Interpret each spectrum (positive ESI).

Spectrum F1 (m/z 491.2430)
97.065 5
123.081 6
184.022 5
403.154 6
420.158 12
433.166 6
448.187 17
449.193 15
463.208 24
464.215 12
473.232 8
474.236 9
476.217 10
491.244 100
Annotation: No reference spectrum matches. No confident formula. By mass alone: 97.065 C6H9O+. RT = 413 s

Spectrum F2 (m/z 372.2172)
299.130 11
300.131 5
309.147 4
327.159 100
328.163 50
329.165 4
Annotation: Tentative composition C22H30NO4+. RT = 408 s.
Fragment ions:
- 327.159 = C20H23O4+

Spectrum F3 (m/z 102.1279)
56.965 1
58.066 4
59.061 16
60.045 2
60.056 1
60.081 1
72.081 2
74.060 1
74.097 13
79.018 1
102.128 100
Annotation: Composition C6H16N+; not identified further. Class: Organonitrogen compounds. RT = 425 s.
Fragment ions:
- 58.066 = C3H8N+
- 60.081 = C3H10N+
- 72.081 = C4H10N+
- 74.097 = C4H12N+
- 102.128 = C6H16N+ precursor

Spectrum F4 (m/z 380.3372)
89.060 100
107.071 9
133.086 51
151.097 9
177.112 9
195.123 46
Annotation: [M+NH4]+ of C20H42O5; a weak lead is 3,6,9,12-Tetraoxatetracosan-1-ol, CCCCCCCCCCCCOCCOCCOCCOCCO or something close to it. Class: Organooxygen compounds. RT = 384 s.
Possible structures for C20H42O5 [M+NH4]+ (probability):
- 3,6,9,12-Tetraoxatetracosan-1-ol, CCCCCCCCCCCCOCCOCCOCCOCCO (0.69)
- 2-[2-[2-(2-dodecan-2-yloxyethoxy)ethoxy]ethoxy]ethanol, CCCCCCCCCCC(C)OCCOCCOCCOCCO (0.09)
- 2-[2-[2-(2-dodecan-3-yloxyethoxy)ethoxy]ethoxy]ethanol, CCCCCCCCCC(CC)OCCOCCOCCOCCO (0.06)
- something else (0.16)
Fragment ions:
- 107.071 = C4H11O3+
- 151.097 = C6H15O4+
- 195.123 = C8H19O5+

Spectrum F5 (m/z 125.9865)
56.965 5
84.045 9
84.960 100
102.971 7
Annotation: Likely calcium adduct ion: CaC3H4NO2+. RT = 385 s

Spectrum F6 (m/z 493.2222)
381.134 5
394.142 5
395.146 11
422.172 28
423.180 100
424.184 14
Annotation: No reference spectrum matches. Formula candidates: C29H33O7+, score 0.77. Under C29H33O7+: main product ions: 423.180 C25H27O6+, 381.134 C22H21O6+. RT = 388 s

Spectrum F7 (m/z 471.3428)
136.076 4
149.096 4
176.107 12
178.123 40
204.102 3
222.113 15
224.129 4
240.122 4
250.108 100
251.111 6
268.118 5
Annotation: Tentative composition C25H47N2O6+. This ion alone may not settle the call. RT = 416 s.
Fragment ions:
- 149.096 = C10H13O+
- 176.107 = C11H14NO+
- 178.123 = C11H16NO+
- 222.113 = C12H16NO3+
- 250.108 = C13H16NO4+

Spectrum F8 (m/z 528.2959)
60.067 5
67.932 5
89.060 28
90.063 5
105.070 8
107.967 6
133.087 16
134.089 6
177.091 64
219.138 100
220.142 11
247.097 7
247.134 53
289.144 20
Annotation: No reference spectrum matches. Formula candidates: C30H42NO7+, score 0.85. Under C30H42NO7+: peaks explained: 289.144 C17H21O4+, 247.134 C15H19O3+, 247.097 C14H15O4+, 219.138 C14H19O2+, 177.091 C11H13O2+, 105.070 C8H9+. RT = 406 s

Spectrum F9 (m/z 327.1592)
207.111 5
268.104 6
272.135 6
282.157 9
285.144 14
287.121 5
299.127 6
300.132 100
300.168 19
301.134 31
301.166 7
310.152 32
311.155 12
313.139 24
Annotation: Likely metal adduct ion. RT = 407 s

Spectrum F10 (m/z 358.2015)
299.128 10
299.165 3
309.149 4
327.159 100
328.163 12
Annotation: Tentative composition C21H28NO4+. RT = 404 s.
Fragment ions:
- 299.128 = C18H19O4+
- 327.159 = C20H23O4+

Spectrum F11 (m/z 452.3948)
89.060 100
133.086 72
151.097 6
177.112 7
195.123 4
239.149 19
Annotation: Likely CCCCCCCCCCCCCCOCCOCCOCCOCCOCCO or a close isomer (C24H50O6, [M+NH4]+). Class: Organooxygen compounds. RT = 425 s.
Possible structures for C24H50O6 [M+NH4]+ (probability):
- CCCCCCCCCCCCCCOCCOCCOCCOCCOCCO (0.74)
- something else (0.26)
Fragment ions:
- 151.097 = C6H15O4+
- 239.149 = C10H23O6+

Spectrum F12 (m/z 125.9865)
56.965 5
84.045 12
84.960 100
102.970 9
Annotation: Likely calcium adduct ion: CaC3H4NO2+. RT = 391 s

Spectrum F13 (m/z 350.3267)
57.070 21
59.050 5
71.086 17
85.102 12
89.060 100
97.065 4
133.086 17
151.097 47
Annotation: [M+NH4]+ of C19H40O4; a weak lead is 2-[2-(2-tridecoxyethoxy)ethoxy]ethanol, CCCCCCCCCCCCCOCCOCCOCCO or something close to it. Class: Organooxygen compounds. RT = 412 s.
Possible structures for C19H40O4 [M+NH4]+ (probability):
- 2-[2-(2-tridecoxyethoxy)ethoxy]ethanol, CCCCCCCCCCCCCOCCOCCOCCO (0.57)
- 2-[2-[2-(11-methyldodecoxy)ethoxy]ethoxy]ethanol, CC(C)CCCCCCCCCCOCCOCCOCCO (0.07)
- something else (0.36)
Fragment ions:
- 57.070 = C4H9+
- 59.050 = C3H7O+
- 71.086 = C5H11+
- 85.102 = C6H13+
- 97.065 = C6H9O+
- 151.097 = C6H15O4+

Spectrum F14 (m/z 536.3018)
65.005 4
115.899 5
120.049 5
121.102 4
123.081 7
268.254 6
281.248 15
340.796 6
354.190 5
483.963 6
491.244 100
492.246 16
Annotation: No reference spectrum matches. Formula candidates: C32H42NO6+, score 0.33. Losses from the precursor: C2H7N to 491.244. RT = 424 s

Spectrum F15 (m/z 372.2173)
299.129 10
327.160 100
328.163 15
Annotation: Tentative composition C22H30NO4+. RT = 401 s.
Fragment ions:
- 299.129 = C18H19O4+
- 327.160 = C20H23O4+

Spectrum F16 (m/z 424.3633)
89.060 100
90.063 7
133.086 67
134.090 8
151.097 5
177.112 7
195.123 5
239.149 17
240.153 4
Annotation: Likely Laureth-5, CCCCCCCCCCCCOCCOCCOCCOCCOCCO or a close isomer (C22H46O6, [M+NH4]+). Class: Organooxygen compounds. RT = 383 s.
Possible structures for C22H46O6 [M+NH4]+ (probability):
- Laureth-5, CCCCCCCCCCCCOCCOCCOCCOCCOCCO (0.49)
- CCCCCCCCCCC(C)OCCOCCOCCOCCOCCO (0.17)
- CCCCCCCCCC(CC)OCCOCCOCCOCCOCCO (0.09)
- CCCCCCCC(CCCC)OCCOCCOCCOCCOCCO (0.04)
- something else (0.21)
Fragment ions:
- 151.097 = C6H15O4+
- 195.123 = C8H19O5+
- 239.149 = C10H23O6+

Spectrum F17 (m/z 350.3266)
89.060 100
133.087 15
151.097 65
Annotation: [M+NH4]+ of C19H40O4; a weak lead is 2-[2-(2-tridecoxyethoxy)ethoxy]ethanol, CCCCCCCCCCCCCOCCOCCOCCO or something close to it. Class: Organooxygen compounds. RT = 407 s.
Possible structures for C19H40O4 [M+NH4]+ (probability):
- 2-[2-(2-tridecoxyethoxy)ethoxy]ethanol, CCCCCCCCCCCCCOCCOCCOCCO (0.50)
- 2-[2-(2-tridecan-2-yloxyethoxy)ethoxy]ethanol, CCCCCCCCCCCC(C)OCCOCCOCCO (0.09)
- something else (0.41)
Fragment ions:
- 151.097 = C6H15O4+

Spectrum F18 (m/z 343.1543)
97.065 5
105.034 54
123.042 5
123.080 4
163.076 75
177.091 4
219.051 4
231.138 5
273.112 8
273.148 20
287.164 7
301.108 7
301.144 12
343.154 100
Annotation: Likely Di(propylene glycol) dibenzoate, CC(COCC(C)OC(=O)c1ccccc1)OC(=O)c1ccccc1 or a close isomer (C20H22O5, [M+H]+). RT = 389 s.
Possible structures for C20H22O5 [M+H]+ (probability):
- Di(propylene glycol) dibenzoate, CC(COCC(C)OC(=O)c1ccccc1)OC(=O)c1ccccc1 (0.42)
- 2-(2-benzoyloxypropoxy)propyl benzoate, CC(COC(=O)c1ccccc1)OCC(C)OC(=O)c1ccccc1 (0.19)
- 3-(3-benzoyloxypropoxy)propyl benzoate, O=C(OCCCOCCCOC(=O)c1ccccc1)c1ccccc1 (0.09)
- 2-(1-benzoyloxypropan-2-yloxy)propyl benzoate, CC(COC(=O)c1ccccc1)OC(C)COC(=O)c1ccccc1 (0.05)
- 3-(2-benzoyloxypropoxy)propyl benzoate, CC(COCCCOC(=O)c1ccccc1)OC(=O)c1ccccc1 (0.03)
- something else (0.22)
Fragment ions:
- 97.065 = C6H9O+
- 105.034 = C7H5O+
- 163.076 = C10H11O2+
- 177.091 = C11H13O2+
- 231.138 = C15H19O2+
- 287.164 = C18H23O3+
- 301.108 = C17H17O5+
- 301.144 = C18H21O4+
- 343.154 = C20H23O5+ precursor

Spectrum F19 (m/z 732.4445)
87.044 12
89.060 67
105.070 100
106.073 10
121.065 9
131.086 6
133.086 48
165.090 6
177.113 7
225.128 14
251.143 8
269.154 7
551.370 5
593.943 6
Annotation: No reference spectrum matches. No confident formula. By mass alone: 133.086 C6H13O3+, 121.065 C8H9O+, 105.070 C8H9+, 89.060 C4H9O2+, 87.044 C4H7O2+. Often a marker: 133.086 (polyethylene glycol unit), 89.060 (polyethylene glycol unit); isomers are possible. RT = 405 s

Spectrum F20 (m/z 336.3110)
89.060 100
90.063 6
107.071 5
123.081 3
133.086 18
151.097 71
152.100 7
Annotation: Likely Triethylene Glycol Monododecyl Ether, CCCCCCCCCCCCOCCOCCOCCO or a close isomer (C18H38O4, [M+NH4]+). Class: Organooxygen compounds. RT = 384 s.
Possible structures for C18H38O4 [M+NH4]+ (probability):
- Triethylene Glycol Monododecyl Ether, CCCCCCCCCCCCOCCOCCOCCO (0.78)
- 2-[2-(2-dodecan-2-yloxyethoxy)ethoxy]ethanol, CCCCCCCCCCC(C)OCCOCCOCCO (0.05)
- 2-[2-(2-dodecan-3-yloxyethoxy)ethoxy]ethanol, CCCCCCCCCC(CC)OCCOCCOCCO (0.04)
- something else (0.13)
Fragment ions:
- 107.071 = C4H11O3+
- 151.097 = C6H15O4+

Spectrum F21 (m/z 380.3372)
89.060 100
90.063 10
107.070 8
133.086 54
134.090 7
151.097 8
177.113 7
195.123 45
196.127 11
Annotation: [M+NH4]+ of C20H42O5; a weak lead is 3,6,9,12-Tetraoxatetracosan-1-ol, CCCCCCCCCCCCOCCOCCOCCOCCO or something close to it. Class: Organooxygen compounds. RT = 384 s.
Possible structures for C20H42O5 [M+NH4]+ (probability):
- 3,6,9,12-Tetraoxatetracosan-1-ol, CCCCCCCCCCCCOCCOCCOCCOCCO (0.69)
- 2-[2-[2-(2-dodecan-2-yloxyethoxy)ethoxy]ethoxy]ethanol, CCCCCCCCCCC(C)OCCOCCOCCOCCO (0.09)
- 2-[2-[2-(2-dodecan-3-yloxyethoxy)ethoxy]ethoxy]ethanol, CCCCCCCCCC(CC)OCCOCCOCCOCCO (0.06)
- something else (0.16)
Fragment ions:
- 107.070 = C4H11O3+
- 151.097 = C6H15O4+
- 195.123 = C8H19O5+

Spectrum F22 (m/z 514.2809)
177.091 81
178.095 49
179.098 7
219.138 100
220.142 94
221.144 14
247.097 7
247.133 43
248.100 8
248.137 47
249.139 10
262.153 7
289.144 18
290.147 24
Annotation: Likely C=C(C)C(=O)OCCOCCOc1ccc(C(C)(C)c2ccc(OCCOC(=O)C(=C)C)cc2)cc1 or a close isomer (C29H36O7, [M+NH4]+). This scan alone may not settle the call. RT = 407 s.
Possible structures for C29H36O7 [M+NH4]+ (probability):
- C=C(C)C(=O)OCCOCCOc1ccc(C(C)(C)c2ccc(OCCOC(=O)C(=C)C)cc2)cc1 (0.36)
- something else (0.64)
Fragment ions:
- 177.091 = C11H13O2+
- 219.138 = C14H19O2+
- 247.097 = C14H15O4+
- 247.133 = C15H19O3+
- 289.144 = C17H21O4+

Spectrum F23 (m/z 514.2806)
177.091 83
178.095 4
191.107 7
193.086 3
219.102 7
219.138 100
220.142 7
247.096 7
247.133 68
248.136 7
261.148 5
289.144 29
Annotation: Tentative composition C29H40NO7+. RT = 405 s.
Possible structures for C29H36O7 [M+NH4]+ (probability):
- CCCc1c(OCCCOc2ccc(C(C)=O)c(O)c2CC2CC2)ccc2c1OC(C(=O)OC)CC2 (0.04)
- C=CCc1c(OCCCOc2ccc3c(c2CCC)OC(C(=O)OC)CC3)ccc(C(C)=O)c1OC (0.04)
- CCCc1c(OCCCOc2ccc(C(C)=O)c(OC)c2CC2CC2)ccc2c1OC(C(=O)O)CC2 (0.03)
- something else (0.89)
Fragment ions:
- 177.091 = C11H13O2+
- 191.107 = C12H15O2+
- 219.102 = C13H15O3+
- 219.138 = C14H19O2+
- 247.133 = C15H19O3+
- 261.148 = C16H21O3+
- 289.144 = C17H21O4+

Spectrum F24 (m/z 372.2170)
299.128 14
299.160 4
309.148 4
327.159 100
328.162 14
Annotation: Tentative composition C22H30NO4+. RT = 406 s.
Fragment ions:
- 299.128 = C18H19O4+
- 327.159 = C20H23O4+

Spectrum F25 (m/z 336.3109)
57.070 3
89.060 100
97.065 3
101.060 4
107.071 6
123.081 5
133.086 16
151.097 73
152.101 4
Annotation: Likely Triethylene Glycol Monododecyl Ether, CCCCCCCCCCCCOCCOCCOCCO or a close isomer (C18H38O4, [M+NH4]+). Class: Organooxygen compounds. RT = 383 s.
Possible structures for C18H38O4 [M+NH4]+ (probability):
- Triethylene Glycol Monododecyl Ether, CCCCCCCCCCCCOCCOCCOCCO (0.77)
- 2-[2-(2-dodecan-2-yloxyethoxy)ethoxy]ethanol, CCCCCCCCCCC(C)OCCOCCOCCO (0.05)
- 2-[2-(2-dodecan-3-yloxyethoxy)ethoxy]ethanol, CCCCCCCCCC(CC)OCCOCCOCCO (0.04)
- something else (0.14)
Fragment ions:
- 101.060 = C5H9O2+
- 107.071 = C4H11O3+
- 151.097 = C6H15O4+

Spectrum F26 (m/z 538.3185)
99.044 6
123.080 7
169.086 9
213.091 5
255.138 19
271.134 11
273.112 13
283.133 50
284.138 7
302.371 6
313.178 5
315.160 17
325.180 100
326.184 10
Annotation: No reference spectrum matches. No confident formula. By mass alone: 99.044 C5H7O2+. RT = 402 s

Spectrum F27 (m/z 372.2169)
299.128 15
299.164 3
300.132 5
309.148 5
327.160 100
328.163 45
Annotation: Tentative composition C22H30NO4+. RT = 403 s.
Fragment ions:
- 299.128 = C18H19O4+
- 309.148 = C20H21O3+
- 327.160 = C20H23O4+

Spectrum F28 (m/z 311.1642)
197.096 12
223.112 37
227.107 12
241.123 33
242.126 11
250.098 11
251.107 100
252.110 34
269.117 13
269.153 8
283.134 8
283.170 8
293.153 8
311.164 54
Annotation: Likely formula C20H22O3 ([M+H]+, ion C20H23O3+). RT = 403 s.
Fragment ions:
- 197.096 = C14H13O+
- 223.112 = C16H15O+
- 227.107 = C15H15O2+
- 241.123 = C16H17O2+
- 251.107 = C17H15O2+
- 269.117 = C17H17O3+
- 283.134 = C18H19O3+
- 283.170 = C19H23O2+
- 293.153 = C20H21O2+
- 311.164 = C20H23O3+ precursor

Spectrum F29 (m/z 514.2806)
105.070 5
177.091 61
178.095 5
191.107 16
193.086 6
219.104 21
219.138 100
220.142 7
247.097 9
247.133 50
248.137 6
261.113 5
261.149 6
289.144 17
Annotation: Tentative composition C29H40NO7+. RT = 410 s.
Fragment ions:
- 105.070 = C8H9+
- 177.091 = C11H13O2+
- 191.107 = C12H15O2+
- 193.086 = C11H13O3+
- 219.104 = C16H13N+•
- 219.138 = C14H19O2+
- 247.097 = C14H15O4+
- 247.133 = C15H19O3+
- 261.113 = C15H17O4+
- 261.149 = C16H21O3+
- 289.144 = C17H21O4+

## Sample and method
Sample origin: Homo sapiens
Instrument: Q Exactive
Preparation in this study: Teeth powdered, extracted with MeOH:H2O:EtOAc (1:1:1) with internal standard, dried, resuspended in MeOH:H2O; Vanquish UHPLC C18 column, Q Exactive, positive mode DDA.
This injection: treatment: peroxymonosulfate bleaching; method: C18 LC-MS/MS positive mode DDA, Q Exactive; material: tooth crown (enamel and dentin)
Title: phase 3 300 human teeth samples
Tags: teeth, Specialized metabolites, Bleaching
